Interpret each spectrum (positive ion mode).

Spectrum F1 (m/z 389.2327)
'71.086' '18' C5H11+; '81.070' '21' C6H9+; '95.086' '31' C7H11+; '107.086' '12' C8H11+; '109.101' '22' C8H13+;
'121.101' '12'; '123.117' '12' C9H15+; '149.024' '100' C8H5O3+; '167.071' '17' C9H11O3+; '211.079' '97'
What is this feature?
Tentative composition C23H33O5+. A better scan would help confirm this. Confidence 0.90. RT = 5.0 min

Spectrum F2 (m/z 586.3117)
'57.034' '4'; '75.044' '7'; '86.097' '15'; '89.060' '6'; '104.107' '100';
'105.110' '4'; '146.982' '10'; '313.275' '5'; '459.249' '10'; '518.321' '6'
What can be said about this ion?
By mass alone: 104.107 C5H14NO+, 89.060 C4H9O2+, 86.097 C5H12N+, 75.044 C3H7O2+. Often a marker: 104.107 (choline); isomers are possible. RT = 5.1 min

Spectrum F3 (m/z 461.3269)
'81.070' '15' C6H9+; '95.086' '16' C7H11+; '109.101' '14' C8H13+; '135.117' '14' C10H15+; '149.096' '15' C10H13O+;
'151.076' '100' C9H11O2+; '176.992' '14'; '191.107' '45' C12H15O2+; '205.123' '14' C13H17O2+; '417.238' '17'
Identity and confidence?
Ion C28H45O5+, likely [M+H]+ of C28H44O5; structure open. Class: Prenol lipids. Confidence 0.81. RT = 5.2 min

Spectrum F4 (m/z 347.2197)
'81.070' '13' C6H9+; '95.086' '15' C7H11+; '109.101' '7' C8H13+; '121.101' '9'; '135.117' '8' C10H15+;
'201.164' '9' C15H21+; '239.126' '12' C11H20NaO4+; '251.201' '7' C16H27O2+; '279.232' '14' C18H31O2+; '347.220' '100' precursor
Annotation?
Ion C19H32NaO4+, likely [M+Na]+ of C19H32O4; structure open. A better scan would help confirm this. Confidence 0.74. RT = 5.3 min

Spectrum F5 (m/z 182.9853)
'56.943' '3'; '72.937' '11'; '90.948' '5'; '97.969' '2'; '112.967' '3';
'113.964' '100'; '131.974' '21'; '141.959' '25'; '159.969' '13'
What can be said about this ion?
Likely inorganic or metal-containing ion. Confidence 0.80. RT = 5.0 min

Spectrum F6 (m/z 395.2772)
'57.034' '18' C3H5O+; '69.070' '5' C5H9+; '75.044' '29' C3H7O2+; '83.086' '6' C6H11+; '102.091' '7';
'135.081' '8' C9H11O+; '175.112' '8' C12H15O+; '287.259' '8' C17H35O3+; '379.315' '9'; '395.277' '100' precursor
Annotation?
Tentative composition C21H40NaO5+. Another ion of the same compound would help confirm this. Confidence 0.62. RT = 5.0 min

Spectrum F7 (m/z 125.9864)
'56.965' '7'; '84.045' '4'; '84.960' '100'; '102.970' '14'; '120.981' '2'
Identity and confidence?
Probably not a sample metabolite as such: calcium adduct ion, CaC3H4NO2+. Confidence 0.65. RT = 5.3 min

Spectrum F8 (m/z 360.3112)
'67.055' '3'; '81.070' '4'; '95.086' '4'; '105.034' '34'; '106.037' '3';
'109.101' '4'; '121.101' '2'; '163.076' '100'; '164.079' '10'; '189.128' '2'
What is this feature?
The ion is C20H42NO4+. Another ion of the same compound would help confirm this. RT = 5.2 min

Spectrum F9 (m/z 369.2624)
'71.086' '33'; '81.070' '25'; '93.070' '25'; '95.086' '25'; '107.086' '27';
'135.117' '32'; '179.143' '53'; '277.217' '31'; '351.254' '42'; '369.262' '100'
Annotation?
By mass alone: 135.117 C10H15+, 107.086 C8H11+, 95.086 C7H11+, 93.070 C7H9+, 81.070 C6H9+, 71.086 C5H11+. RT = 5.0 min

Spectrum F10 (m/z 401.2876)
'85.029' '39' C4H5O2+; '86.032' '11'; '93.070' '13' C7H9+; '95.086' '14' C7H11+; '107.086' '10' C8H11+;
'115.037' '47' C3H8NaO3+; '135.117' '10' C10H15+; '255.175' '11'; '351.254' '14'; '401.288' '100' precursor
Which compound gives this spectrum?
Tentative composition C20H42NaO6+. A better scan would help confirm this. Confidence 0.72. RT = 5.0 min

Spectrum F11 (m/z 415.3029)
'81.070' '4' C6H9+; '95.086' '2' C7H11+; '107.086' '3' C8H11+; '109.101' '2' C8H13+; '115.037' '46' C3H8NaO3+;
'119.086' '4' C9H11+; '133.065' '3' C9H9O+; '135.117' '3' C10H15+; '167.071' '4'; '415.303' '100' precursor
Best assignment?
Ion C21H44NaO6+, likely [M+Na]+ of C21H44O6; structure open. A better scan would help confirm this. Confidence 0.87. RT = 5.2 min

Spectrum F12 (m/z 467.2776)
'81.070' '13' C6H9+; '95.086' '20' C7H11+; '104.107' '11'; '123.044' '13' C7H7O2+; '137.060' '100' C8H9O2+;
'151.076' '36' C9H11O2+; '155.010' '23' C3H8O5P+; '177.091' '25' C11H13O2+; '191.107' '16' C12H15O2+; '313.274' '30' C19H37O3+
Identity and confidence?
A weak lead: LPG 16:0, C22H45O9P, [M+H-H2O]+. A better scan would help confirm this. Confidence 0.56. RT = 5.4 min

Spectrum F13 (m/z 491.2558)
'81.070' '34' C6H9+; '95.086' '35' C7H11+; '98.984' '52'; '109.102' '19' C8H13+; '121.101' '33';
'135.117' '24' C10H15+; '155.011' '100'; '165.091' '24' C10H13O2+; '173.021' '28' C8H6NaO3+; '491.256' '43' precursor
Best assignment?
Ion C24H40N2NaO5S+, likely [M+Na]+ of C24H40N2O5S; structure open. Another ion of the same compound would help confirm this. Confidence 0.80. RT = 5.3 min

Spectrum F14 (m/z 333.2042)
'67.055' '3'; '81.070' '6' C6H9+; '95.086' '5' C7H11+; '97.101' '3'; '105.034' '10' C7H5O+;
'121.101' '4'; '149.060' '100' C9H9O2+; '150.063' '29'; '246.230' '4'; '333.204' '56' precursor
What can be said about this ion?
Tentative composition C18H30NaO4+. This spectrum alone may not be enough to confirm it. Confidence 0.62. RT = 5.2 min

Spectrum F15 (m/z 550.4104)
'60.081' '22' C3H10N+; '85.029' '100' C4H5O2+; '95.086' '19' C7H11+; '123.044' '54' C7H7O2+; '126.022' '32';
'149.096' '24' C10H13O+; '151.076' '65' C9H11O2+; '191.107' '25' C12H15O2+; '389.305' '15' C25H41O3+; '550.410' '13' precursor
Which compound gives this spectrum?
Ion C32H56NO6+, likely [M+H]+ of C32H55NO6; structure open. A better scan would help confirm this. Confidence 0.91. RT = 5.1 min.
Ranked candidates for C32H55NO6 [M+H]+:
  C[N+](C)(C)CC(CC(=O)[O-])OC(=O)CCCCCCCCCCCCCCCCCCc1cc(O)cc(O)c1 (in silico), p=0.20
  something else, p=0.80

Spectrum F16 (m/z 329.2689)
'67.055' '31' C5H7+; '81.070' '59' C6H9+; '95.086' '55' C7H11+; '109.101' '36' C8H13+; '121.101' '22';
'123.117' '20' C9H15+; '261.222' '19' C18H29O+; '279.232' '49' C18H31O2+; '310.311' '100'; '311.314' '37'
What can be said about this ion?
Ion C19H37O4+, likely [M+H]+ of C19H36O4; structure open. Confidence 0.83. RT = 5.2 min

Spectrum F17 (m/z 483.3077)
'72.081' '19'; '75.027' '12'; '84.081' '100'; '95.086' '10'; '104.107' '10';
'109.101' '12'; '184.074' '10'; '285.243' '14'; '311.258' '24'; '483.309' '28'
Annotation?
Formula candidates: C25H43N2O7+ (87% of fragment height). By mass alone: 109.101 C8H13+, 104.107 C5H14NO+, 95.086 C7H11+, 84.081 C5H10N+, 72.081 C4H10N+. Often a marker: 84.081 (lysine or pipecolate immonium); isomers are possible. RT = 5.0 min

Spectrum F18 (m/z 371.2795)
'67.055' '40' C5H7+; '71.086' '100' C5H11+; '81.070' '75' C6H9+; '95.086' '62' C7H11+; '99.081' '73' C6H11O+;
'147.117' '63' C11H15+; '243.211' '29' C18H27+; '261.222' '34' C18H29O+; '279.232' '68' C18H31O2+; '353.269' '62' C21H37O4+
What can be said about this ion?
Ion C21H39O5+, likely [M+H]+ of C21H38O5; structure open. Confidence 0.70. RT = 5.2 min

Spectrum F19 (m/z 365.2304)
'67.055' '24' C5H7+; '81.070' '56' C6H9+; '95.086' '52' C7H11+; '97.101' '16' C7H13+; '109.101' '39' C8H13+;
'121.101' '22'; '123.117' '16' C9H15+; '147.117' '16' C11H15+; '161.133' '16' C12H17+; '365.230' '100' precursor
Annotation?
Tentative composition C19H34NaO5+. A better scan would help confirm this. Confidence 0.74. RT = 5.1 min

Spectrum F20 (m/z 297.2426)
'67.055' '35' C5H7+; '69.070' '33' C5H9+; '81.070' '66' C6H9+; '95.086' '65' C7H11+; '107.086' '29' C8H11+;
'109.101' '78' C8H13+; '116.053' '50'; '121.101' '32'; '123.117' '38' C9H15+; '279.232' '100' C18H31O2+
Best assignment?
A weak lead: FA 18:2;O, C18H32O3, [M+H]+. Confidence 0.53. RT = 5.2 min

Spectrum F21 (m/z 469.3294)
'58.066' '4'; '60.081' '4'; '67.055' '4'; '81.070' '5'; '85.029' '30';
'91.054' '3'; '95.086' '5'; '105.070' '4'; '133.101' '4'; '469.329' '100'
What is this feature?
By mass alone: 133.101 C10H13+, 105.070 C8H9+, 95.086 C7H11+, 91.054 C7H7+, 85.029 C4H5O2+, 81.070 C6H9+, 67.055 C5H7+, 60.081 C3H10N+, 58.066 C3H8N+. Often a marker: 85.029 (the acylcarnitine marker); isomers are possible. RT = 5.1 min

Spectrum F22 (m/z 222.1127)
'58.066' '55' C3H8N+; '91.054' '18' C7H7+; '93.070' '14' C7H9+; '113.964' '47'; '119.049' '56' C8H7O+;
'141.959' '62'; '159.969' '28'; '165.055' '22' C9H9O3+; '178.123' '46' C11H16NO+; '222.113' '100' precursor
Identity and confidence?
Tentative composition C12H16NO3+. Confidence 0.85. RT = 5.3 min

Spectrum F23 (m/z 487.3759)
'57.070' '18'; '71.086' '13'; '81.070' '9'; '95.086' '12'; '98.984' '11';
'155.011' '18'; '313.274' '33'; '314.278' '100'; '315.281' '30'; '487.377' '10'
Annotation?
By mass alone: 95.086 C7H11+, 81.070 C6H9+, 71.086 C5H11+, 57.070 C4H9+. RT = 5.3 min

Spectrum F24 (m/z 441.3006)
'69.070' '39' C5H9+; '81.070' '100' C6H9+; '95.086' '38' C7H11+; '109.101' '21' C8H13+; '195.065' '22' C10H11O4+;
'199.060' '31'; '237.113' '44' C13H17O4+; '249.113' '43' C14H17O4+; '305.175' '22' C18H25O4+; '441.301' '25' precursor
Best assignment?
Ion C28H41O4+, likely [M+H]+ of C28H40O4; structure open. Confidence 0.88. RT = 5.3 min.
Ranked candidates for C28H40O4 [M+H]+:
  CC(C)=CCCC(C)=CCC1(CC=C(C)C)C(=O)C(CC=C(C)C)=C(O)C(C(=O)O)=C1C, p=0.05
  CC(=O)C1=C(O)C2(CC=C(C)C)CC(CC=C(C)C)C(C)(C)C(CC=C(C)C)(C1=O)C2=O, p=0.04
  CC(C)=CCC(=O)C1=C(O)C2(C)CC(CC=C(C)C)C(C)(C)C(CC=C(C)C)(C1=O)C2=O, p=0.04
  CC(=O)c1c(O)cc(OCC=C(C)CCC=C(C)C)c(CC=C(C)CCC=C(C)C)c1O, p=0.03
  something else, p=0.84

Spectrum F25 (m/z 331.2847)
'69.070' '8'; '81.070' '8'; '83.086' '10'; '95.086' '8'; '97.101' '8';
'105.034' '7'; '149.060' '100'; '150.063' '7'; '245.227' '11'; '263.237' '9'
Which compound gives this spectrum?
Ion C19H39O4+, likely [M+H]+ of C19H38O4; structure open. RT = 5.2 min

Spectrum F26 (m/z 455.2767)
'57.034' '5' C3H5O+; '57.070' '5' C4H9+; '69.070' '7' C5H9+; '71.086' '4' C5H11+; '83.086' '6' C6H11+;
'97.101' '7' C7H13+; '98.984' '41' H4O4P+; '155.011' '100' C3H8O5P+; '173.021' '14' C3H10O6P+; '229.048' '14' C6H14O7P+
Best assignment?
A weak lead: LPG O-15:1, C21H43O8P, [M+H]+. Confidence 0.50. RT = 5.1 min

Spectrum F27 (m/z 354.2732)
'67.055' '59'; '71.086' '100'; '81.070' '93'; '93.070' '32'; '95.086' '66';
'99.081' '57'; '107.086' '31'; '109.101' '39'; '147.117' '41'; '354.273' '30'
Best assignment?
Tentative composition C21H37O4+. The selected precursor is its M+1 isotope peak. Confidence 0.87. RT = 5.2 min

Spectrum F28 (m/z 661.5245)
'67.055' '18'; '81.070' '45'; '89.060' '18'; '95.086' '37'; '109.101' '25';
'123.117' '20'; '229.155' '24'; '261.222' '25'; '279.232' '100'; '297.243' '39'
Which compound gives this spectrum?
By mass alone: 123.117 C9H15+, 109.101 C8H13+, 95.086 C7H11+, 89.060 C4H9O2+, 81.070 C6H9+, 67.055 C5H7+. Often a marker: 89.060 (polyethylene glycol unit); isomers are possible. RT = 5.2 min

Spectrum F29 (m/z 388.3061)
'67.055' '73' C5H7+; '71.086' '75' C5H11+; '81.070' '100' C6H9+; '95.086' '94' C7H11+; '99.081' '53' C6H11O+;
'109.101' '60' C8H13+; '147.117' '51' C11H15+; '261.222' '50' C18H29O+; '279.232' '50' C18H31O2+; '353.269' '62' C21H37O4+
Annotation?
Ion C21H42NO5+, likely [M+NH4]+ of C21H38O5; structure open. Confidence 0.99. RT = 5.2 min

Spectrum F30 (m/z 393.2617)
'57.070' '4' C4H9+; '81.070' '5' C6H9+; '87.055' '4'; '88.039' '7'; '95.086' '4' C7H11+;
'133.061' '9'; '149.024' '11'; '150.027' '8'; '169.027' '4'; '393.262' '100' precursor
What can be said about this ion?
Tentative composition C21H38NaO5+. Confidence 0.76. RT = 5.3 min

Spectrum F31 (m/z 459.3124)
'81.070' '19' C6H9+; '95.086' '17' C7H11+; '107.086' '16' C8H11+; '109.101' '16' C8H13+; '151.076' '100' C9H11O2+;
'154.087' '17'; '167.071' '23' C9H11O3+; '191.107' '41' C12H15O2+; '196.097' '16'; '208.097' '22'
What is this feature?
Tentative composition C28H43O5+. Class: Prenol lipids. A better scan would help confirm this. Confidence 0.88. RT = 5.3 min

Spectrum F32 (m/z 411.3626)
'69.070' '9' C5H9+; '81.070' '11' C6H9+; '109.101' '8' C8H13+; '135.081' '15' C9H11O+; '149.096' '90' C10H13O+;
'150.100' '9'; '175.112' '49' C12H15O+; '189.128' '100' C13H17O+; '190.131' '11'; '203.143' '11' C14H19O+
Best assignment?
[M+H]+ of C29H46O; a weak lead is CC(C)=CCCC(C)CCCC(C)=CCCC1(C)CCc2cc(C)c(C)c(C)c2O1 or something close to it. Class: Prenol lipids. Confidence 0.51. RT = 5.1 min.
Ranked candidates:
  CC(C)=CCCC(C)CCCC(C)=CCCC1(C)CCc2cc(C)c(C)c(C)c2O1 as [M+H]+, p=0.09
  CC(C)=CCCC(C)CCCC(C)CCCC1(C)CCc2c(C)c(O)c(C)c(C)c2O1 as [M+H-H2O]+, p=0.06
  CC(C)=CCCC(C)CCCC(C)=CCCC1(C)CCc2c(C)cc(C)c(C)c2O1 as [M+H]+ (in silico), p=0.03
  something else, p=0.82

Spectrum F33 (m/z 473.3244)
'81.070' '7' C6H9+; '83.049' '6' C5H7O+; '85.029' '10' C4H5O2+; '95.086' '7' C7H11+; '121.101' '7';
'151.076' '7' C9H11O2+; '165.091' '19' C10H13O2+; '191.107' '7' C12H15O2+; '205.123' '7' C13H17O2+; '473.324' '100' precursor
Identity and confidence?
Ion C27H46NaO5+, likely [M+Na]+ of C27H46O5; structure open. A better scan would help confirm this. Confidence 0.85. RT = 5.3 min

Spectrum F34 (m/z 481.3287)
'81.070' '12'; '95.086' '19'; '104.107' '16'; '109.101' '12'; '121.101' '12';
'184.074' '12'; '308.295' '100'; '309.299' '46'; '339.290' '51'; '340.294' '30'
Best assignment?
By mass alone: 109.101 C8H13+, 104.107 C5H14NO+, 95.086 C7H11+, 81.070 C6H9+. Often a marker: 104.107 (choline); isomers are possible. RT = 5.1 min

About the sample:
Organism: Mus musculus
Acquired on: Q Exactive
Sample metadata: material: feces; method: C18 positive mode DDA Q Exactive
Project: Maternal Infant Mouse Antibiotics
Keywords: antibiotics, milk
